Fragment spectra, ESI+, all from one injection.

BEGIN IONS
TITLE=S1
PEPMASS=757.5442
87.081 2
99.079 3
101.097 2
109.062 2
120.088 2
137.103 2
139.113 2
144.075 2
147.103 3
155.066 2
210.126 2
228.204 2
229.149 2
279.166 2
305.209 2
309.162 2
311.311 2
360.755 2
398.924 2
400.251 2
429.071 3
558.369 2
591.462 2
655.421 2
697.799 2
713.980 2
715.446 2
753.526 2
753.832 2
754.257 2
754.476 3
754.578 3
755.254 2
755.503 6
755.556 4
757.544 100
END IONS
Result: Ion formula probably C40H78NaO11+. This ion alone may not settle the call. tR 526 s.

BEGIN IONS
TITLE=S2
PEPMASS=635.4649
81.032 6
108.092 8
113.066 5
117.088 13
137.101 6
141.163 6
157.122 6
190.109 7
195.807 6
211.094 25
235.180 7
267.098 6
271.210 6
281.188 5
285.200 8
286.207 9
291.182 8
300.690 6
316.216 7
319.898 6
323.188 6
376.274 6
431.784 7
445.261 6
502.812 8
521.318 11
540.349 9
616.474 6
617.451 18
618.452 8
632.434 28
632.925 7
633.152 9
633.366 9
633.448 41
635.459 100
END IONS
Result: Small ions: 157.122 C9H17O2+, 141.163 C10H21+. tR 526 s.

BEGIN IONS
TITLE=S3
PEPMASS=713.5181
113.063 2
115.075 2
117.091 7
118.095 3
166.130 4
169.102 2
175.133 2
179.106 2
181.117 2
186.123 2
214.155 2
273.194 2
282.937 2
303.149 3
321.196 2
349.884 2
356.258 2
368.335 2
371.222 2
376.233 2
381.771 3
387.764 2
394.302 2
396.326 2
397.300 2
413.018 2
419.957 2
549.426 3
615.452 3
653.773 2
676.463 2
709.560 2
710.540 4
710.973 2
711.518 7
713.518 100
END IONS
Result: Small ions: 169.102 C13H13+, 117.091 C6H13O2+. tR 530 s.

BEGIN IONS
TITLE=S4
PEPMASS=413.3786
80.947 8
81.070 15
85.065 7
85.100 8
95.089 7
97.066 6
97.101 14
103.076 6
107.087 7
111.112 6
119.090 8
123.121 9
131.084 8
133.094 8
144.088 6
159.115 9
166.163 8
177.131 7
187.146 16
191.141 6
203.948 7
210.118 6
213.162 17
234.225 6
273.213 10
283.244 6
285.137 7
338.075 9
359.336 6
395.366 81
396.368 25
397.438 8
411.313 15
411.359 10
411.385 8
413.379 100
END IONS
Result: Ion formula probably C29H49O+. tR 532 s.

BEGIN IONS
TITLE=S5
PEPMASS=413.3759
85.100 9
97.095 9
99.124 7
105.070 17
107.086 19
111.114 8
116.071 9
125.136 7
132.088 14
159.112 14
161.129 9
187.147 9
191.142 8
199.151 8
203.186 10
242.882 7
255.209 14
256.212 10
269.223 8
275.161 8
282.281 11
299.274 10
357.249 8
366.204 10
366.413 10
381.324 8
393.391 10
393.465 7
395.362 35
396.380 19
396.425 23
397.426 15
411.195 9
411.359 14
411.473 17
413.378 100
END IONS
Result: Ion formula C29H49O+; adduct and structure open. A better scan would help confirm this. tR 533 s.

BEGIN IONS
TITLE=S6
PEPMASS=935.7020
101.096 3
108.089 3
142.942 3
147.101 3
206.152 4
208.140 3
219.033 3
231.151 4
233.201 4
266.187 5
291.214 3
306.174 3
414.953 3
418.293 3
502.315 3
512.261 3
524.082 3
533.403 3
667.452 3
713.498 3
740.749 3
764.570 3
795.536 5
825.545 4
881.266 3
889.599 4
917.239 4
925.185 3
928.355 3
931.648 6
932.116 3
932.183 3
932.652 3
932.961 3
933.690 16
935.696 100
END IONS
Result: Small ions: 147.101 C7H15O3+, 101.096 C6H13O+. tR 534 s.

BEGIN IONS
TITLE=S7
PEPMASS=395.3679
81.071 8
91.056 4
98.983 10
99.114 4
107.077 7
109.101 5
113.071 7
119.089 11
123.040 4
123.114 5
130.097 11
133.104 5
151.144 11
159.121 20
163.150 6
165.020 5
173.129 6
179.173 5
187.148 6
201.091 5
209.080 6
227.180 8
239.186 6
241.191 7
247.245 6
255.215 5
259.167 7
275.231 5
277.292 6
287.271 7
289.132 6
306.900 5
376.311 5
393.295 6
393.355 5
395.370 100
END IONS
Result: Small ions: 130.097 C5H12N3O+, 113.071 C5H9N2O+, 109.101 C8H13+. tR 545 s.

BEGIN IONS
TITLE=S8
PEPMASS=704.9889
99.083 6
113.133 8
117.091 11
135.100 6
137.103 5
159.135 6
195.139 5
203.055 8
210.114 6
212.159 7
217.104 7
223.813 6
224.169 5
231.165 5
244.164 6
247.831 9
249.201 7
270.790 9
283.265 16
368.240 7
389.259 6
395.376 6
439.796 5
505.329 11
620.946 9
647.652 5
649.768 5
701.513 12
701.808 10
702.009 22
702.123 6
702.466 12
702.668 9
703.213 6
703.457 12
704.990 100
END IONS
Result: Small ions: 117.091 C6H13O2+, 113.133 C8H17+. tR 569 s.

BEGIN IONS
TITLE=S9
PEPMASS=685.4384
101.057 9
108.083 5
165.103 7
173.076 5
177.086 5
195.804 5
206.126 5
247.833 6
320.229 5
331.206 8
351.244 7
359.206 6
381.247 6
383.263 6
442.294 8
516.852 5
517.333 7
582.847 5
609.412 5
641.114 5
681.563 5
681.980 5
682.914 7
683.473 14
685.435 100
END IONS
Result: Ion formula probably C42H63NaO4P+. This ion alone may not settle the call. tR 591 s.

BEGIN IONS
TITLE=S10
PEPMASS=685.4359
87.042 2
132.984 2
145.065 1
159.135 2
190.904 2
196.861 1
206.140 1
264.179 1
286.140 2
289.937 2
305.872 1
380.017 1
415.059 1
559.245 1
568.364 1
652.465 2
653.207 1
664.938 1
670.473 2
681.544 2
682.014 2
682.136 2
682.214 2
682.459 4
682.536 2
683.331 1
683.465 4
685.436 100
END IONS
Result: Ion formula probably C42H63NaO4P+. This ion alone may not settle the call. tR 593 s.

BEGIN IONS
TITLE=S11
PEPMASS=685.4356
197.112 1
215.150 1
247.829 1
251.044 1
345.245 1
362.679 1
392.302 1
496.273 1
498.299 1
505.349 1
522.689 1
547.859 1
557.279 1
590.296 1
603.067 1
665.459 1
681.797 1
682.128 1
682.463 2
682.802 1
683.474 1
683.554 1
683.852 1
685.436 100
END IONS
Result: Ion formula probably C42H63NaO4P+. This ion alone may not settle the call. tR 594 s.

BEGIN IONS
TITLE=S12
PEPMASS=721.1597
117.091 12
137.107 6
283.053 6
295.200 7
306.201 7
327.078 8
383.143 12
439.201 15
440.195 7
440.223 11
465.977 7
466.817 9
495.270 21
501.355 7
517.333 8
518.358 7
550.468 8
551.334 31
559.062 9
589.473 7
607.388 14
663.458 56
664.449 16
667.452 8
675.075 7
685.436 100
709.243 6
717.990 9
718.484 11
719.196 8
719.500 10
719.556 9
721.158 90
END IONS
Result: Small ions: 137.107 C8H13N2+, 117.091 C6H13O2+. tR 594 s.

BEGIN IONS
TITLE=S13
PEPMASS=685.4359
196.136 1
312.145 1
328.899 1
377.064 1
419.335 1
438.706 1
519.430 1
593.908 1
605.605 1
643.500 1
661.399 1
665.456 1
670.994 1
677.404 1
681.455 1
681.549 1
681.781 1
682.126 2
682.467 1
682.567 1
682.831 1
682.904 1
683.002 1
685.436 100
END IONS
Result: Ion formula probably C42H63NaO4P+. This ion alone may not settle the call. tR 595 s.

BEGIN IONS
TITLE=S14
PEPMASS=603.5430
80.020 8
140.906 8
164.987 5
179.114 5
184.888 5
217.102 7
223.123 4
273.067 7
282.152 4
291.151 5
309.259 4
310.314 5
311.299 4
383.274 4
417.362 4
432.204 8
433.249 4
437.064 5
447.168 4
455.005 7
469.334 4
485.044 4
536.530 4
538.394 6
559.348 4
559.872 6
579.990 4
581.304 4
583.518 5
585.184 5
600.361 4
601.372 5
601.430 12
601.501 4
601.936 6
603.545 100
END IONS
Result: Ion formula probably C36H72N2NaO3+. This ion alone may not settle the call. tR 604 s.

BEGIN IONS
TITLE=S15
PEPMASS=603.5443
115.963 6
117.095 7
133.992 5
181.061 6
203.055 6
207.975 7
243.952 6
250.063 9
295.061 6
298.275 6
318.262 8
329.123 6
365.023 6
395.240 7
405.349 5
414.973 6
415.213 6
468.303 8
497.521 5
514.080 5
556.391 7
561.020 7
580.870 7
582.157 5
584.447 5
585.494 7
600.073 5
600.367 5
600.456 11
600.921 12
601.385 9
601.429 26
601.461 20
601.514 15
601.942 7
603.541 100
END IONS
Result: Ion formula probably C36H72N2NaO3+. This ion alone may not settle the call. tR 607 s.

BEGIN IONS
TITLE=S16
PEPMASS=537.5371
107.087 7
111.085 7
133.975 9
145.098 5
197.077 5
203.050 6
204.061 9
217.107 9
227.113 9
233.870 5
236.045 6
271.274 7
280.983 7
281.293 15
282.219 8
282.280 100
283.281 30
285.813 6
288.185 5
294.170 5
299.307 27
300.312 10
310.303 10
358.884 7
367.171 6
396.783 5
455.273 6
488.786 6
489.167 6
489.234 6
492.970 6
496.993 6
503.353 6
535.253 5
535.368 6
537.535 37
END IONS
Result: C34H69N2O2+; most likely C34H68N2O2 as [M+H]+. No structure assigned. A better scan would help confirm this. tR 618 s.
Chance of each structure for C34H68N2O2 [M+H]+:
  N-[2-(hexadecanoylamino)ethyl]hexadecanamide, CCCCCCCCCCCCCCCC(=O)NCCNC(=O)CCCCCCCCCCCCCCC 31%
  2-hexyl-N-[2-(2-hexyldecanoylamino)ethyl]decanamide, CCCCCCCCC(CCCCCC)C(=O)NCCNC(=O)C(CCCCCC)CCCCCCCC 4%
  other 65%
